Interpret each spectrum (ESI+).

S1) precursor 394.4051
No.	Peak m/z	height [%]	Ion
1	81.0702	12	C6H9+
2	83.0858	26	C6H11+
3	86.0967	36	C5H12N+
4	95.0857	18	C7H11+
5	97.1014	19	C7H13+
6	109.1015	7	C8H13+
7	111.1172	14	C8H15+
8	118.1229	100	C6H16NO+
9	120.0811	4
10	123.1171	4
11	163.0394	7
12	185.0220	3
13	233.0272	16
14	394.4056	35	precursor
-> Ion formula probably C26H52NO+. Confidence 0.72. Retention 11.5 min.

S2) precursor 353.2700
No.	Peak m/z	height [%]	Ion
1	79.0545	29	C6H7+
2	81.0702	77	C6H9+
3	93.0701	37	C7H9+
4	95.0857	66	C7H11+
5	105.9960	22
6	107.0858	29	C8H11+
7	109.1014	34	C8H13+
8	121.1014	28	C9H13+
9	123.1169	14	C9H15+
10	124.0066	71
11	131.0858	18	C10H11+
12	135.1171	20	C10H15+
13	149.1329	16	C11H17+
14	163.1485	15	C12H19+
15	243.2113	22	C18H27+
16	253.2720	15
17	261.2214	45	C18H29O+
18	335.2444	100
-> Ion formula probably C21H37O4+. A better scan would help confirm this. Confidence 0.81. Retention 11.6 min.

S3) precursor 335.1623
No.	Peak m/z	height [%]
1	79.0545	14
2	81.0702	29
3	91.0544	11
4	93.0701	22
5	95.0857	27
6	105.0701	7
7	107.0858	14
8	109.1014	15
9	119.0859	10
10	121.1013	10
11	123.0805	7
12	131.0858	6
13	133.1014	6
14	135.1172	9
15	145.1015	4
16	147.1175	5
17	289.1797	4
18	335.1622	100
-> Candidate ion formulas, none certain: C22H23O3+ (97% of fragment height). Fragments with one fitting formula: 147.1175 C11H15+, 145.1015 C11H13+, 135.1172 C10H15+, 133.1014 C10H13+, 131.0858 C10H11+, 121.1013 C9H13+, 119.0859 C9H11+, 109.1014 C8H13+, 107.0858 C8H11+, 105.0701 C8H9+, 95.0857 C7H11+, 93.0701 C7H9+, 91.0544 C7H7+, 81.0702 C6H9+, 79.0545 C6H7+. Retention 11.7 min.

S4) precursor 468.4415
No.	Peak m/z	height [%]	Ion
1	71.0858	2
2	81.0701	6	C6H9+
3	83.0858	2	C6H11+
4	84.0810	7	C5H10N+
5	85.0650	8	C5H9O+
6	85.1010	2
7	95.0855	3	C7H11+
8	97.1011	1
9	102.0915	28	C5H12NO+
10	109.1013	1
11	123.1169	5	C9H15+
12	128.1070	1
13	311.2941	54	C20H39O2+
14	328.3208	7	C20H42NO2+
15	368.3528	56	C23H46NO2+
16	468.4417	100	precursor
-> [M+H]+ of C29H57NO3; probably CCCCCCCCCCCCCCCCCC(=O)OCCN1C(C)(C)CC(O)CC1(C)C or a near isomer. Class: Fatty Acyls. Confidence 0.71. Retention 11.7 min.
Candidates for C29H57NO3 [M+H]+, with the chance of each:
- 0.71 CCCCCCCCCCCCCCCCCC(=O)OCCN1C(C)(C)CC(O)CC1(C)C
- 0.29 not listed

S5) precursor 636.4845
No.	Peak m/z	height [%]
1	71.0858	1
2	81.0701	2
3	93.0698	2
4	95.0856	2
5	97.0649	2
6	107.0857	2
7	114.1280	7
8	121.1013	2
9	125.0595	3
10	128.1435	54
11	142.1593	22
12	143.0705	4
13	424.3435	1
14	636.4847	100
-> Candidate ion formulas, none certain: C37H66NO7+ (100% of fragment height). Under C37H66NO7+: assigned ions: 143.0705 C7H11O3+, 142.1593 C9H20N+, 128.1435 C8H18N+, 125.0595 C7H9O2+, 114.1280 C7H16N+, 97.0649 C6H9O+, 81.0701 C6H9+. Retention 11.9 min.

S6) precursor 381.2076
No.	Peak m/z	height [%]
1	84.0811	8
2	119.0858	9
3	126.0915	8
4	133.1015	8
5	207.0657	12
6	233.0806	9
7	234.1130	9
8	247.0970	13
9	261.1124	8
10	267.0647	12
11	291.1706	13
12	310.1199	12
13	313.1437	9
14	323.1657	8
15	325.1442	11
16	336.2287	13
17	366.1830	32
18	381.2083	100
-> Precursor loses C4H8 to 325.1442. Fragments with one fitting formula: 133.1015 C10H13+, 119.0858 C9H11+, 84.0811 C5H10N+. Retention 12.0 min.

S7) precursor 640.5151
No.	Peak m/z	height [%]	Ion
1	71.0860	28	C5H11+
2	79.0545	30	C6H7+
3	81.0702	66	C6H9+
4	83.0857	20	C6H11+
5	85.1013	21	C6H13+
6	91.0543	27	C7H7+
7	93.0701	39	C7H9+
8	95.0856	50	C7H11+
9	105.0700	22	C8H9+
10	107.0856	28	C8H11+
11	109.1013	23	C8H13+
12	119.0855	19	C9H11+
13	133.1015	25	C10H13+
14	269.1753	29	C15H25O4+
15	275.2009	30	C18H27O2+
16	313.2733	100	C19H37O3+
17	493.3893	22	C30H53O5+
18	507.4051	80	C31H55O5+
-> Likely formula C37H66O7 ([M+NH4]+, ion C37H70NO7+). Confidence 0.76. Retention 12.0 min.

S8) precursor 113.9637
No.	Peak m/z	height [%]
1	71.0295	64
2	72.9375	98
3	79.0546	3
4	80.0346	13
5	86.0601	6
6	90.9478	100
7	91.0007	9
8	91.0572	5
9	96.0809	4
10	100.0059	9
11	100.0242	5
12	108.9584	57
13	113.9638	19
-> Reads as iron adduct ion (FeC2H4NO+). Confidence 0.97. Retention 12.0 min.

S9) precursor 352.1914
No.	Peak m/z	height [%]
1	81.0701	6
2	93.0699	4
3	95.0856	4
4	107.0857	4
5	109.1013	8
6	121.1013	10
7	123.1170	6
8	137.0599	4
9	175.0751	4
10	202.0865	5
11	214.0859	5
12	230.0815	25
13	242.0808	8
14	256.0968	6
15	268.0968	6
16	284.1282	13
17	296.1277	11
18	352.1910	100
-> Reads as metal adduct ion. Confidence 0.61. Retention 12.1 min.

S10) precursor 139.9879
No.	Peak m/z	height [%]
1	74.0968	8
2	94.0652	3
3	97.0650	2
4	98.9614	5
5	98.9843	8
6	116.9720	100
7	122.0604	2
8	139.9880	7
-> Reads as inorganic or metal-containing ion. Confidence 0.80. Retention 12.1 min.

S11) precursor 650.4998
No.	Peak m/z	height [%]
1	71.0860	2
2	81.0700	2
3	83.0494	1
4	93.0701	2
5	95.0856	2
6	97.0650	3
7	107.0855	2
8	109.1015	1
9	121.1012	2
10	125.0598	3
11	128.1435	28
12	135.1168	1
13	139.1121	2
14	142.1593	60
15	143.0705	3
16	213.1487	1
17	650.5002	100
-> Candidate ion formulas, none certain: C38H68NO7+ (100% of fragment height). Under C38H68NO7+: fragment formulas: 143.0705 C7H11O3+, 142.1593 C9H20N+, 128.1435 C8H18N+, 125.0598 C7H9O2+, 121.1012 C9H13+, 97.0650 C6H9O+. Retention 12.1 min.

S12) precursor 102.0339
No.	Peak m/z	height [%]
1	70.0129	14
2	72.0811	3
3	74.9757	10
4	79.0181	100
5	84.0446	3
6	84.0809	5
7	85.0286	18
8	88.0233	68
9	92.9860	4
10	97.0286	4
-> Unassigned. Retention 12.1 min.

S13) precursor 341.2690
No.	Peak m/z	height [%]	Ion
1	79.0545	44	C6H7+
2	81.0702	95	C6H9+
3	83.0857	36	C6H11+
4	91.0544	29	C7H7+
5	93.0700	71	C7H9+
6	95.0857	75	C7H11+
7	97.1013	35	C7H13+
8	107.0856	55	C8H11+
9	109.1014	60	C8H13+
10	119.0857	34	C9H11+
11	121.1013	100	C9H13+
12	133.1014	29	C10H13+
13	135.1170	48	C10H15+
14	139.1118	39	C9H15O+
15	259.2054	27	C18H27O+
16	277.2166	76	C18H29O2+
17	295.2281	41	C18H31O3+
18	323.2001	36
-> Tentatively the lipid FA 18:2;O2 ethyl ester (C20H36O4, [M+H]+). Confidence 0.50. Retention 12.1 min.

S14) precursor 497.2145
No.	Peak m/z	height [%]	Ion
1	81.0701	8	C6H9+
2	93.0698	6	C7H9+
3	95.0857	7	C7H11+
4	107.0853	4	C8H11+
5	109.1009	5	C8H13+
6	123.0414	6	C5H8NaO2+
7	184.0731	5
8	225.0525	31	C12H10NaO3+
9	377.1708	5	C22H26NaO4+
10	405.1649	5
11	409.1594	7
12	417.2055	10	C25H30NaO4+
13	421.1634	48
14	435.2137	12	C25H32NaO5+
15	439.1721	17	C23H28NaO7+
16	461.1940	43
17	479.2045	100	C26H32NaO7+
18	497.2132	52	precursor
-> Ion formula probably C26H34NaO8+. Confidence 0.62. Retention 12.3 min.

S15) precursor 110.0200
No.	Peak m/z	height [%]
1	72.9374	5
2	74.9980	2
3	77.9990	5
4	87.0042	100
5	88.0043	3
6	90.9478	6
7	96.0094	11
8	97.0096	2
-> Reads as magnesium adduct ion (MgC2H4N3O+). Confidence 0.92. Retention 12.3 min.

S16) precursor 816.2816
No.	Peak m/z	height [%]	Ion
1	91.0544	73	C7H7+
2	181.1011	2
3	187.0391	3
4	199.0399	2
5	215.0342	19	C12H7O4+
6	263.0702	8	C17H11O3+
7	290.0587	2
8	291.0650	32	C18H11O4+
9	303.0656	3
10	308.0681	5
11	309.0754	100	C18H13O5+
12	321.0760	9	C19H13O5+
13	399.1233	17	C25H19O5+
14	427.1175	3
15	447.3489	4
16	563.1711	2
-> Ion formula probably C50H42NO10+. Confidence 0.67. Retention 12.4 min.
Candidates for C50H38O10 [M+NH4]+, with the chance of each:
- 0.45 O=C(Cc1ccccc1)Oc1c(OC(=O)Cc2ccccc2)c(-c2ccc(O)cc2)c(OC(=O)Cc2ccccc2)c(OC(=O)Cc2ccccc2)c1-c1ccc(O)cc1
- 0.55 not listed

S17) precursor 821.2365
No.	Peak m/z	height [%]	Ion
1	81.0701	3	C6H9+
2	91.0545	2	C7H7+
3	105.0468	1
4	105.0704	2	C8H9+
5	107.0858	2	C8H11+
6	121.1011	2	C9H13+
7	145.1010	2	C11H13+
8	214.8419	1
9	476.2988	1
10	508.6151	1
11	531.3558	2
12	585.1508	12
13	703.1952	34
14	791.2427	2
15	821.2372	100	precursor
-> Likely formula C50H38O10 ([M+Na]+, ion C50H38NaO10+). Confidence 0.74. Retention 12.4 min.
Candidates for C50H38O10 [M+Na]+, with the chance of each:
- 0.39 O=C(Cc1ccccc1)Oc1c(OC(=O)Cc2ccccc2)c(-c2ccc(O)cc2)c(OC(=O)Cc2ccccc2)c(OC(=O)Cc2ccccc2)c1-c1ccc(O)cc1
- 0.03 O=C(Cc1ccccc1)Oc1ccc(-c2c(O)c(OC(=O)Cc3ccccc3)c(-c3ccc(O)cc3)c(OC(=O)Cc3ccccc3)c2OC(=O)Cc2ccccc2)cc1 (in silico)
- 0.58 not listed

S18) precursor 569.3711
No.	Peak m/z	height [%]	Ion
1	72.0811	50	C4H10N+
2	121.0649	7	C8H9O+
3	143.1180	14	C7H15N2O+
4	148.0758	34	C9H10NO+
5	171.1131	15	C8H15N2O2+
6	171.1494	8	C9H19N2O+
7	225.1609	5	C12H21N2O2+
8	243.1745	22	C17H23O+
9	270.1818	7	C13H24N3O3+
10	272.2008	100	C18H26NO+
11	298.2162	11	C20H28NO+
12	300.1951	5
13	343.2384	35	C21H31N2O2+
14	371.2328	40	C22H31N2O3+
15	371.2718	11
16	399.2648	8	C24H35N2O3+
17	470.3017	26	C27H40N3O4+
18	541.3762	7	C31H49N4O4+
-> Likely formula C32H48N4O5 ([M+H]+, ion C32H49N4O5+). Confidence 0.78. Retention 12.4 min.
Candidates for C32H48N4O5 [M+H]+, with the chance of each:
- 0.15 CC(C)=CCCC(C)=CCc1cc(CC2NC(=O)C(C(C)C)NC(=O)C(C(C)C)NC(=O)C(C)NC2=O)ccc1O (in silico)
- 0.85 not listed

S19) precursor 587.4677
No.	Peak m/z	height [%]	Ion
1	79.0545	40	C6H7+
2	81.0701	58	C6H9+
3	83.0857	53	C6H11+
4	91.0543	56	C7H7+
5	93.0700	56	C7H9+
6	95.0856	48	C7H11+
7	105.0701	74	C8H9+
8	107.0856	44	C8H11+
9	119.0857	78	C9H11+
10	121.1015	39	C9H13+
11	133.1013	77	C10H13+
12	145.1015	41	C11H13+
13	147.1170	71	C11H15+
14	161.1327	50	C12H17+
15	241.1954	53	C18H25+
16	259.2059	100	C18H27O+
17	311.2580	88	C19H35O3+
18	333.2426	57	C21H33O3+
-> Ion formula probably C37H63O5+. Confidence 0.56. Retention 12.4 min.

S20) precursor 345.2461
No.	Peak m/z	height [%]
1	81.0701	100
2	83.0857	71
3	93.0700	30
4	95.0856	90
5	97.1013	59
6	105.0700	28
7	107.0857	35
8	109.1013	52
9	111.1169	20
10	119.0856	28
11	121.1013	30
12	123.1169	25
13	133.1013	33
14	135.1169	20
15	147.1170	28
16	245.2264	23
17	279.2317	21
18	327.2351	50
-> Candidate ion formulas, none certain: C19H37O3S+ (100% of fragment height). Under C19H37O3S+: fragments: 327.2351 C19H35O2S+, 279.2317 C18H31O2+, 245.2264 C18H29+, 147.1170 C11H15+, 135.1169 C10H15+, 133.1013 C10H13+, 123.1169 C9H15+, 121.1013 C9H13+, 119.0856 C9H11+, 111.1169 C8H15+, 109.1013 C8H13+, 107.0857 C8H11+, 105.0700 C8H9+, 97.1013 C7H13+, 95.0856 C7H11+, 93.0700 C7H9+, 83.0857 C6H11+, 81.0701 C6H9+. Precursor loses H2O to 327.2351. Retention 12.4 min.

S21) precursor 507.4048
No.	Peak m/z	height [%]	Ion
1	71.0859	24	C5H11+
2	79.0545	21	C6H7+
3	81.0701	73	C6H9+
4	83.0857	22	C6H11+
5	85.1015	18	C6H13+
6	91.0544	15	C7H7+
7	93.0700	44	C7H9+
8	95.0856	49	C7H11+
9	107.0857	27	C8H11+
10	109.1014	19	C8H13+
11	133.1015	14	C10H13+
12	149.1325	24	C11H17+
13	197.0058	18
14	315.1932	23
15	333.2037	100
16	447.3473	14	C28H47O4+
17	489.2080	15
18	507.4038	98	precursor
-> Ion formula probably C31H55O5+. Confidence 0.80. Retention 12.5 min.

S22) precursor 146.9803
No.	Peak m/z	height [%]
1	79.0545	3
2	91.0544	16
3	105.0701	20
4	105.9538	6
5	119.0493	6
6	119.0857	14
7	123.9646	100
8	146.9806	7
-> No confident match or formula. Retention 12.6 min.

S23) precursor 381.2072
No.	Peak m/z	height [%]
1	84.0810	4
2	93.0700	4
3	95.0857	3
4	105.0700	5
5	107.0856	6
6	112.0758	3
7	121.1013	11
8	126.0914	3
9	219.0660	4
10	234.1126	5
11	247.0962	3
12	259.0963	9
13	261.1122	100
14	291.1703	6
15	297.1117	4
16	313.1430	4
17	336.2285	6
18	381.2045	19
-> Fragments with one fitting formula: 121.1013 C9H13+, 107.0856 C8H11+. Retention 12.6 min.

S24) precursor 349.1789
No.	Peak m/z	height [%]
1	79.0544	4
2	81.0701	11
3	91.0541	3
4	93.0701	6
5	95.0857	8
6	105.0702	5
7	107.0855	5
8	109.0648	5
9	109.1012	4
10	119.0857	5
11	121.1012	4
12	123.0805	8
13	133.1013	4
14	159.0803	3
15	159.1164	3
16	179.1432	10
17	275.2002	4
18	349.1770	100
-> Candidate ion formulas, none certain: C23H25O3+ (95% of fragment height); C15H29N2O5S+ (95% of fragment height). Under C23H25O3+: main product ions: 179.1432 C12H19O+, 159.1164 C12H15+, 159.0803 C11H11O+, 133.1013 C10H13+, 123.0805 C8H11O+, 121.1012 C9H13+, 119.0857 C9H11+, 109.1012 C8H13+, 109.0648 C7H9O+, 107.0855 C8H11+, 105.0702 C8H9+, 95.0857 C7H11+, 93.0701 C7H9+, 91.0541 C7H7+, 81.0701 C6H9+, 79.0544 C6H7+. Retention 12.6 min.

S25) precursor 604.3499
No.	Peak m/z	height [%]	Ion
1	72.0812	100	C4H10N+
2	81.0702	8	C6H9+
3	95.0492	8	C6H7O+
4	117.1022	8	C5H13N2O+
5	120.0448	10	C7H6NO+
6	120.0809	83	C8H10N+
7	146.0602	20	C9H8NO+
8	171.1495	13	C9H19N2O+
9	174.0552	30	C10H8NO2+
10	199.1447	11	C10H19N2O2+
11	214.1227	10	C14H16NO+
12	219.1498	51	C13H19N2O+
13	247.1444	52	C14H19N2O2+
14	290.1499	21	C15H20N3O3+
15	316.1661	9	C17H22N3O3+
16	346.2129	13	C19H28N3O3+
17	437.2200	12	C24H29N4O4+
18	536.2883	10	C29H38N5O5+
-> Tentatively Nidulanin A, C=CC(C)(C)Nc1ccccc1C(=O)CC1NC(=O)C(C(C)C)NC(=O)C(C(C)C)NC(=O)C(Cc2ccccc2)NC1=O or a related isomer (C34H45N5O5, [M+H]+). Class: Carboxylic acids and derivatives. Confidence 0.61. Retention 12.6 min.
Candidates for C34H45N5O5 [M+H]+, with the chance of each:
- 0.61 Nidulanin A, C=CC(C)(C)Nc1ccccc1C(=O)CC1NC(=O)C(C(C)C)NC(=O)C(C(C)C)NC(=O)C(Cc2ccccc2)NC1=O
- 0.04 C=CC(C)(C)Nc1ccccc1C(=O)CC1NC(=O)C(Cc2ccccc2)NC(=O)C(C(C)C)NC(=O)C(C(C)C)NC1=O
- 0.35 not listed

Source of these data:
Species: Solanum lycopersicum
Mass spectrometer: Q Exactive
Run details: material: Surface; extract: moist swab (50% ethanol); method: Scherzo column, positive ESI, Q Exactive
Dataset: Tomato Endophyte Positive Mode
Accession: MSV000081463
